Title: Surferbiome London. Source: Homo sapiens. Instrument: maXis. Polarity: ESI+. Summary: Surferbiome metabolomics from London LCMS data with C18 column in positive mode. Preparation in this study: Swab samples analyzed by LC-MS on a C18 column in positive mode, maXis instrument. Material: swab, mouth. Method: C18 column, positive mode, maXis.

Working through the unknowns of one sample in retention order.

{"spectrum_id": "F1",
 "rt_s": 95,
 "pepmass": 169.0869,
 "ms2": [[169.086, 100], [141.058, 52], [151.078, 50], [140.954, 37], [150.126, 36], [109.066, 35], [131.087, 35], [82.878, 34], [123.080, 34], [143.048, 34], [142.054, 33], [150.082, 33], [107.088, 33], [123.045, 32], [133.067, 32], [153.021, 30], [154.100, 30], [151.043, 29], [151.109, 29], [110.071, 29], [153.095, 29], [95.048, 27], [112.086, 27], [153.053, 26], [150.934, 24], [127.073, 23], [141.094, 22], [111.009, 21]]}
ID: Ion formula probably C9H13O3+. This scan alone may not settle the call. Some main peaks are unassigned, so the spectrum may be mixed.

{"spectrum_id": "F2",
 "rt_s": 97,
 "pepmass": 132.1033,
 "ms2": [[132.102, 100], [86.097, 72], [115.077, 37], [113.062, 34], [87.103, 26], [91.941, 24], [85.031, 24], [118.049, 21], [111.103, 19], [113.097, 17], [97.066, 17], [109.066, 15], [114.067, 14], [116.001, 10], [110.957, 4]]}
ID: Mass differences fit NH3 to 115.077, H2O + NH3 to 97.066, CH2O2 to 86.097. No confident formula. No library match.

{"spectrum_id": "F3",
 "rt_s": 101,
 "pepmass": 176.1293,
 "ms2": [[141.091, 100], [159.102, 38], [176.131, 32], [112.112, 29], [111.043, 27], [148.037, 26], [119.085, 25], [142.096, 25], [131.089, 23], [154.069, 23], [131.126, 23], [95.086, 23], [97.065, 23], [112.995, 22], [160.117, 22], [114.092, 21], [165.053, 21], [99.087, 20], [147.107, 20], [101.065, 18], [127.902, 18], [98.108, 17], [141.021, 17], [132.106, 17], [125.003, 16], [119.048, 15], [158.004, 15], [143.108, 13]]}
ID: The ion is C8H18NO3+. This scan alone may not settle the call.

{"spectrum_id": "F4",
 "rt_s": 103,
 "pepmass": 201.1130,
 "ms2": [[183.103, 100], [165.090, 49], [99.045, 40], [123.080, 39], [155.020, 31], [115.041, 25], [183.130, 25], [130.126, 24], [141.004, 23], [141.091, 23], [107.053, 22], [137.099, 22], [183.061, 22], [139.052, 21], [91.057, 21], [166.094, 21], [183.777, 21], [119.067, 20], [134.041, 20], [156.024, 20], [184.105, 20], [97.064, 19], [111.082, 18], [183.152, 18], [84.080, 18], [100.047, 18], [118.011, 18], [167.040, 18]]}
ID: Mass differences fit C2H4O2 to 141.091. By mass alone: 123.080 C8H11O+, 84.080 C5H10N+. No confident formula. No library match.

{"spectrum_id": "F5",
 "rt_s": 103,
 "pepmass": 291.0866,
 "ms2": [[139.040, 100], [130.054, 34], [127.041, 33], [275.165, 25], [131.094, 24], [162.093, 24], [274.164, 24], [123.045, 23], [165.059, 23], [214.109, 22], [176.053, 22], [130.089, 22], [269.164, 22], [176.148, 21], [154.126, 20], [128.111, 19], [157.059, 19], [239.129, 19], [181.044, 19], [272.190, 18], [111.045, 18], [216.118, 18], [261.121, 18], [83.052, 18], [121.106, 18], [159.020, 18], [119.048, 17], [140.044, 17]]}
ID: Ion formula probably C15H15O6+. Some main peaks are unassigned, so the spectrum may be mixed.

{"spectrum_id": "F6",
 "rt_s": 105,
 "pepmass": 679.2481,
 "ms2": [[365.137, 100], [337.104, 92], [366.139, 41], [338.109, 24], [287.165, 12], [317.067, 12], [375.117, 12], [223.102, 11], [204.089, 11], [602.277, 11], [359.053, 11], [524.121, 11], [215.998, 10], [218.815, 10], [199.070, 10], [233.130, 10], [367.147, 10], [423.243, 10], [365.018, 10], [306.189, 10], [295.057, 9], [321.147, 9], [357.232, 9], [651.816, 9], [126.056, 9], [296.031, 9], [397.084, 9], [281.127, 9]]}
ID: No confident formula. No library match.

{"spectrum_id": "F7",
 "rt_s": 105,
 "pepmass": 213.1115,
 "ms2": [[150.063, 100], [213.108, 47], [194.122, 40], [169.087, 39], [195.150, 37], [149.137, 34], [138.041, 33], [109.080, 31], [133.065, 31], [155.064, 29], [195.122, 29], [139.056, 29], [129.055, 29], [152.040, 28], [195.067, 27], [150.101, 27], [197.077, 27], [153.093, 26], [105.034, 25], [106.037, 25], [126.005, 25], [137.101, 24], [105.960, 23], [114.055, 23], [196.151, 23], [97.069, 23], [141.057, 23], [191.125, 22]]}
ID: Ion formula probably C11H17O4+. This scan alone may not settle the call. Some main peaks are unassigned, so the spectrum may be mixed.

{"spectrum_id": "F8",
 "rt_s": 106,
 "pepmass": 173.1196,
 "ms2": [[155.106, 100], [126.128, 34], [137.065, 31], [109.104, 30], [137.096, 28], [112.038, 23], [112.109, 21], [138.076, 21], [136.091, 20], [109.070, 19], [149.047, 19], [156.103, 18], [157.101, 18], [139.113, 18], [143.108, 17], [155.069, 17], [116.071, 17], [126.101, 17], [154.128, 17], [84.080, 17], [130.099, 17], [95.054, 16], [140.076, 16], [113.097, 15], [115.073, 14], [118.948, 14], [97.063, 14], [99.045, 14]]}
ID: Mass differences fit CH2O to 143.108, CH2O2 + H2O to 109.104. By mass alone: 157.101 C12H13+, 113.097 C7H13O+. No confident formula. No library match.

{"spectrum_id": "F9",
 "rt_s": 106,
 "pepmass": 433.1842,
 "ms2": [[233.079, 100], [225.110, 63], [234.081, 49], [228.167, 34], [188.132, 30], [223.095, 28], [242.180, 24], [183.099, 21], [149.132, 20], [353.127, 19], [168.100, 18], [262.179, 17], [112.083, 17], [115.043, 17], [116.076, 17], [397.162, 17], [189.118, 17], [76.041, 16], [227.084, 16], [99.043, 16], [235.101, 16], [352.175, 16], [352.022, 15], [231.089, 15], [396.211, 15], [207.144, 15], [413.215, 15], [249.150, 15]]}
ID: Ion formula probably C21H30NaO8+.

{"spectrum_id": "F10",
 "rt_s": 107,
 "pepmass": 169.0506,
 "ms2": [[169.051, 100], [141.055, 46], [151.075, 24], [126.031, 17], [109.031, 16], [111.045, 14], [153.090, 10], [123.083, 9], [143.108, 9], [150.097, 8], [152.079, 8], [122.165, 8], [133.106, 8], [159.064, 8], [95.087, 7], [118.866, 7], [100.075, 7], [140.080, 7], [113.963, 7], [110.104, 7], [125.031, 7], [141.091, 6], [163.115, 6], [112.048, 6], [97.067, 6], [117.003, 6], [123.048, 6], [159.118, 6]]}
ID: Mass differences fit CO to 141.055. No confident formula. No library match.

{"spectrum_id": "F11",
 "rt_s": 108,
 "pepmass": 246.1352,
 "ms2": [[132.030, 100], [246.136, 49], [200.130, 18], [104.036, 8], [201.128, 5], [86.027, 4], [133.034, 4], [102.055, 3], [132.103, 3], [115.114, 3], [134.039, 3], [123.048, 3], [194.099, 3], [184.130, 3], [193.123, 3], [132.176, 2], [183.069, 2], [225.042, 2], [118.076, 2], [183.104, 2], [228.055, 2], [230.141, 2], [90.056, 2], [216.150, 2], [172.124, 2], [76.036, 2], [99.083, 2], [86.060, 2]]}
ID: Ion formula probably C11H20NO5+. This scan alone may not settle the call.

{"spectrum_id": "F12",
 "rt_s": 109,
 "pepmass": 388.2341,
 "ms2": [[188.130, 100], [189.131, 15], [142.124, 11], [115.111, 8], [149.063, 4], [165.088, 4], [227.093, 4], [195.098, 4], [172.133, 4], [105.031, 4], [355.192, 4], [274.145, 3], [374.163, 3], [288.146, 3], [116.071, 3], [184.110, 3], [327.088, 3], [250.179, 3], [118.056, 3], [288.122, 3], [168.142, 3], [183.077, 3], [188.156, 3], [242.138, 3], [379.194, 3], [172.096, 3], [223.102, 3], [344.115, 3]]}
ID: Ion formula probably C19H34NO7+. This scan alone may not settle the call.

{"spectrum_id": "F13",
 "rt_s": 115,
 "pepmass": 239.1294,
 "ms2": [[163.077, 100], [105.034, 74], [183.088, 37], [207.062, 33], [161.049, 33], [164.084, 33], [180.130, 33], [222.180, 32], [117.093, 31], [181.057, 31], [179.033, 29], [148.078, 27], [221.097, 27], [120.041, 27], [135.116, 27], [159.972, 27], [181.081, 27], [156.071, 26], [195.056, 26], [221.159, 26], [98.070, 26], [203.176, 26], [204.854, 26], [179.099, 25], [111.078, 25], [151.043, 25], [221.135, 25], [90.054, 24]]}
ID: Ion formula probably C13H19O4+. This scan alone may not settle the call. Some main peaks are unassigned, so the spectrum may be mixed.

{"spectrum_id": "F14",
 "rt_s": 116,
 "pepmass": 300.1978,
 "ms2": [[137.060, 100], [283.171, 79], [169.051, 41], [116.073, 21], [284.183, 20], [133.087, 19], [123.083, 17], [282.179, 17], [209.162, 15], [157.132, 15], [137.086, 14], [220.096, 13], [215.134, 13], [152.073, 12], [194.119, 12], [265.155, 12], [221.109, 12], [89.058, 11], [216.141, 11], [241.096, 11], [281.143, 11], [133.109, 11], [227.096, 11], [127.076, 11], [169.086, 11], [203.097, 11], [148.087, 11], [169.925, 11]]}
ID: Mass differences fit NH3 to 283.171. By mass alone: 137.060 C8H9O2+, 127.076 C7H11O2+. No confident formula. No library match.

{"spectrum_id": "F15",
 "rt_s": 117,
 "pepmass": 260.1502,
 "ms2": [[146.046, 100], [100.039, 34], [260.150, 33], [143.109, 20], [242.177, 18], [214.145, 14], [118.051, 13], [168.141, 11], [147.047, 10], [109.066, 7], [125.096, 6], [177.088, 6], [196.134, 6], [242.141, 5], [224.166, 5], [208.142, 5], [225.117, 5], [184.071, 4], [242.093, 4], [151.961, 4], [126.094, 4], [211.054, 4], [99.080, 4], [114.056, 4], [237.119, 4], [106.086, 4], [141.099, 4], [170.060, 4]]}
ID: Ion formula probably C12H22NO5+.

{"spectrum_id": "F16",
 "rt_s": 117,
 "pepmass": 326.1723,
 "ms2": [[326.172, 100, "C18H25NNaO3+ (precursor)"], [280.167, 93, "C17H23NNaO+ (CH2O2 lost)"], [281.164, 19], [213.126, 14, "C15H17O+"], [265.154, 13, "C17H22NaO+ (CH3NO2 lost)"], [282.176, 8], [308.123, 8], [110.070, 8], [280.208, 7], [268.074, 7], [309.143, 6], [253.153, 6], [260.107, 6], [137.059, 5, "C8H9O2+"], [254.157, 5], [133.995, 5], [75.046, 5], [109.068, 5], [269.158, 5], [133.049, 5], [180.037, 5], [167.017, 4], [267.132, 4], [166.093, 4], [197.160, 4], [305.157, 4], [171.128, 4], [262.157, 4, "C17H21NNa+ (CH2O2 + H2O lost)"]]}
ID: Ion formula probably C18H25NNaO3+.

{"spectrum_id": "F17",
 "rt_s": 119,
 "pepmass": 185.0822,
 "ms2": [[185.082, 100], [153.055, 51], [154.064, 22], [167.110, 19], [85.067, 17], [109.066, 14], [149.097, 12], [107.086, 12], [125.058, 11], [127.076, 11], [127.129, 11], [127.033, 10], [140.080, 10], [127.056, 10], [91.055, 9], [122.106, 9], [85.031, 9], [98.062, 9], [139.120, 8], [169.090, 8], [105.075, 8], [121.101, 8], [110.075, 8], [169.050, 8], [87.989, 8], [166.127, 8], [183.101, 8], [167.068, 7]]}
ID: Mass differences fit CH4O to 153.055. By mass alone: 121.101 C9H13+, 91.055 C7H7+. No confident formula. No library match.

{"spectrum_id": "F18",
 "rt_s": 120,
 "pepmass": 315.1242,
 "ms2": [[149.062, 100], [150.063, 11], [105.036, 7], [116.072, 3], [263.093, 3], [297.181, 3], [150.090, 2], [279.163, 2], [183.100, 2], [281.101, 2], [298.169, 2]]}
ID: Ion formula probably C18H19O5+. This scan alone may not settle the call. Some main peaks are unassigned, so the spectrum may be mixed.

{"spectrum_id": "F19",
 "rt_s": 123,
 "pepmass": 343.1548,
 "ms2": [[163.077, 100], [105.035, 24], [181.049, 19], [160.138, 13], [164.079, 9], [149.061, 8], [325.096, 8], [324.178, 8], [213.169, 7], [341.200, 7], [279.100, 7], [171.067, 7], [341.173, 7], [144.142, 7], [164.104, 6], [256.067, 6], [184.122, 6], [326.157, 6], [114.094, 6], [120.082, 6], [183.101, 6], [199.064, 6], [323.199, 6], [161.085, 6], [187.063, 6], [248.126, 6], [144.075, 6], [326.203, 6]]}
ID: The ion is C20H23O5+.
